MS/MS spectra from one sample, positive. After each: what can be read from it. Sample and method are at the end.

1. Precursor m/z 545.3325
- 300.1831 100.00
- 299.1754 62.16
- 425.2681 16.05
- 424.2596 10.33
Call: Candidate ion formulas, none certain: C27H50N2O7P+ 0.12. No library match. tR 4.1 min.

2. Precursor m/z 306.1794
- 151.0747 100.00 (C9H11O2+)
- 191.1077 34.86
- 123.0793 16.04 (C8H11O+)
- 177.0911 14.15 (C11H13O2+)
- 152.0774 11.24
- 184.0758 10.63
- 149.0948 8.60
- 121.0936 8.06
- 150.0659 7.51 (C7H8N3O+)
- 124.0847 7.38
- 202.1026 6.98
- 150.0985 6.77
- 147.1219 6.57
- 148.0792 6.37
Call: C16H24N3O3+; most likely C16H23N3O3 as [M+H]+. No structure assigned. tR 5.7 min.

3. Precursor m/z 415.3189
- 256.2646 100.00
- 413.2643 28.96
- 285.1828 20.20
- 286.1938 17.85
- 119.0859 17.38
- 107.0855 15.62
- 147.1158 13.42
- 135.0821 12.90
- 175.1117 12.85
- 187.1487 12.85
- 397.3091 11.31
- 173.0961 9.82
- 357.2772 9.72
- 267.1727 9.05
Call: Best ion formula, uncertain: C27H43O3+. tR 5.8 min.

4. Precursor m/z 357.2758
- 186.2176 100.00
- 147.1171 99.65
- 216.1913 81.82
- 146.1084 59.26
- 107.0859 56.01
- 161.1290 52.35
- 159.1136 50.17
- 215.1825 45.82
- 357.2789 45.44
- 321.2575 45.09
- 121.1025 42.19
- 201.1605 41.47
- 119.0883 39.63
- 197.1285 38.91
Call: Best ion formula, uncertain: C24H37O2+. tR 5.8 min.

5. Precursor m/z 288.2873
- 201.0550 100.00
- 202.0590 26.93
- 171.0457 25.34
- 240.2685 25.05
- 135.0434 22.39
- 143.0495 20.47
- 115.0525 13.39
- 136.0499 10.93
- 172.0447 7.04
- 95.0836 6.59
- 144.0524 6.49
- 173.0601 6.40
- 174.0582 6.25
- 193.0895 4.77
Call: Best ion formula, uncertain: C17H38NO2+. A better scan would help confirm this. Much of the strong signal is not assigned to this ion. tR 5.8 min.

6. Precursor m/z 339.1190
- 147.0441 100.00 (C9H7O2+)
- 145.0294 64.16
- 177.0544 53.66 (C10H9O3+)
- 119.0482 32.37 (C8H7O+)
- 223.0769 25.56
- 255.1038 22.00
- 195.0767 21.91
- 117.0352 19.49
- 131.0485 12.10 (C9H7O+)
- 169.0706 11.58
- 178.0539 10.21
- 149.0626 9.64
- 148.0445 7.15
- 91.0536 5.94 (C7H7+)
Call: [M+H]+ of C20H18O5; best candidate, uncertain: Demethoxycurcumin, COc1cc(C=CC(=O)CC(=O)C=Cc2ccc(O)cc2)ccc1O. A better scan would help confirm this. tR 5.9 min.
Ranked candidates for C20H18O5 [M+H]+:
Demethoxycurcumin, COc1cc(C=CC(=O)CC(=O)C=Cc2ccc(O)cc2)ccc1O: 0.65
other: 0.35

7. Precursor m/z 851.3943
- 437.1933 100.00
- 438.1956 31.32
- 433.2574 11.25 (C25H37O6+)
- 439.2987 9.37 (C32H39O+)
- 435.2685 9.04 (C32H35O+)
- 437.2873 8.17
- 434.2601 7.42
- 439.1951 5.08 (C22H31O9+)
Call: Best ion formula, uncertain: C48H60NaO12+. tR 6.2 min.

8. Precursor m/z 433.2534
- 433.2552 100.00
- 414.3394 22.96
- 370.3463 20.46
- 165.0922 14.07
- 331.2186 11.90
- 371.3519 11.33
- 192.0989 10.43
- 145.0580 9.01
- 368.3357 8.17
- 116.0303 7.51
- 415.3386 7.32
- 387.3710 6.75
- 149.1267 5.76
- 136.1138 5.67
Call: Best ion formula, uncertain: C23H38NaO6+. A better scan would help confirm this. tR 7.5 min.

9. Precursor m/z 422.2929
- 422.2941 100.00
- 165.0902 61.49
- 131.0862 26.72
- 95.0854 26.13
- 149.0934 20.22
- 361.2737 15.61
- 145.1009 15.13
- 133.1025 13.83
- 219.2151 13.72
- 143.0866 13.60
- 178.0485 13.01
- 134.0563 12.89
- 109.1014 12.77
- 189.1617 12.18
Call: Neutral losses: C8H13NO5 to 219.2151. By mass alone: 145.1009 C11H13+, 109.1014 C8H13+, 95.0854 C7H11+. Formula: undetermined. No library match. tR 7.6 min.

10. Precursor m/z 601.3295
- 341.3037 100.00 (C21H41O3+)
- 342.3087 27.37
- 155.0101 12.16 (C3H8O5P+)
- 98.9837 7.42 (H4O4P+)
- 173.0206 5.80 (C3H10O6P+)
- 261.0369 3.70
- 267.2700 3.59
- 190.9542 3.34
Call: Likely the lipid LPI 18:0 (C27H53O12P, [M+H]+). A better scan would help confirm this. tR 8.3 min.

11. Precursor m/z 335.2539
- 149.0967 100.00 (C10H13O+)
- 107.0837 28.05
- 91.0546 17.61 (C7H7+)
- 105.0711 16.16
- 135.1184 15.62
- 93.0681 15.38
- 119.0860 13.76 (C9H11+)
- 121.1005 12.90 (C9H13+)
- 150.1027 10.74
- 259.2365 10.61
- 95.0851 8.87 (C7H11+)
- 109.0975 8.87
- 123.1150 7.96
- 79.0538 7.84 (C6H7+)
Call: Best ion formula, uncertain: C19H36NaO3+. tR 9.8 min.

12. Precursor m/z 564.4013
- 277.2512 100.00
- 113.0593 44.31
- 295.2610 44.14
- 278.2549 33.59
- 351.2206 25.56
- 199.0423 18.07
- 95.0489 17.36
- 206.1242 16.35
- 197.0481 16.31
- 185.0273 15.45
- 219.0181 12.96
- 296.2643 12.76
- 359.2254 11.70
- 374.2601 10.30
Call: By mass alone: 113.0593 C6H9O2+, 95.0489 C6H7O+. Formula: undetermined. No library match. tR 11.2 min.

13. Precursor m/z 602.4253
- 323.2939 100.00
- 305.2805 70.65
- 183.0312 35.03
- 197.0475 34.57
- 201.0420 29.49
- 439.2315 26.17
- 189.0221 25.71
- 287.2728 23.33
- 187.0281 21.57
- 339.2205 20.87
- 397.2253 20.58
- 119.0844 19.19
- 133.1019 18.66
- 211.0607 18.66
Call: Best ion formula, uncertain: C40H57O4+. What was isolated is the M+1 isotope of that ion. tR 12.1 min.

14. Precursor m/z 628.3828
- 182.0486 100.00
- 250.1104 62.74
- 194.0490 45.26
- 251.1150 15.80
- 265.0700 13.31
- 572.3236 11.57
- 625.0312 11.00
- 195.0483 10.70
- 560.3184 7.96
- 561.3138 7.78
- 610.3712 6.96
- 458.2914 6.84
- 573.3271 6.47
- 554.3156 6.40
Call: Neutral losses: C4H8 to 572.3236. Formula: undetermined. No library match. tR 12.5 min.

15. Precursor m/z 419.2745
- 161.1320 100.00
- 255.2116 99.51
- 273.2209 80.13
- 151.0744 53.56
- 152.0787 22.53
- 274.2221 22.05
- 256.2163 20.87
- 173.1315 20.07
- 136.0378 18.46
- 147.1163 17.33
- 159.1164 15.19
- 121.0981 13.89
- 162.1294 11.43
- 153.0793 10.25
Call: By mass alone: 173.1315 C13H17+, 161.1320 C12H17+, 159.1164 C12H15+, 147.1163 C11H15+. Formula: undetermined. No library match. tR 12.6 min.

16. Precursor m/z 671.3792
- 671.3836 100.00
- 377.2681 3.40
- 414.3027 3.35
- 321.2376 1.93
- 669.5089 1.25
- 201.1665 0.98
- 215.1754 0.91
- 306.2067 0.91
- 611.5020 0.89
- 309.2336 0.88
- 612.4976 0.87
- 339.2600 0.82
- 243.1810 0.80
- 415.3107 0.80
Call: Formula: undetermined. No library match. tR 16.0 min.

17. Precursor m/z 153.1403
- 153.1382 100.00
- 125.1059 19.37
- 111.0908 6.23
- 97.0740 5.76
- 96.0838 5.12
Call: Ion formula C9H17N2+; adduct and structure open. tR 16.1 min.

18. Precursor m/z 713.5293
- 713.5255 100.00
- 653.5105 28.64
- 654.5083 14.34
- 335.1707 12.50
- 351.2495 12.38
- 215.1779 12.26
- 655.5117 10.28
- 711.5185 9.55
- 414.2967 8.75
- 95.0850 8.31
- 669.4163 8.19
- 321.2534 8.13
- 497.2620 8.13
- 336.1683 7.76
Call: Neutral losses: C2H4O2 to 653.5105. By mass alone: 95.0850 C7H11+. Formula: undetermined. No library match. tR 16.4 min.

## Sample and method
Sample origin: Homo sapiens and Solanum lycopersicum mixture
Mass spectrometer: maXis
Serum percent: 0
Material: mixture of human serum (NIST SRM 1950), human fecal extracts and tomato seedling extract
Extract: 70/30 methanol/water, SPE Oasis HLB
Data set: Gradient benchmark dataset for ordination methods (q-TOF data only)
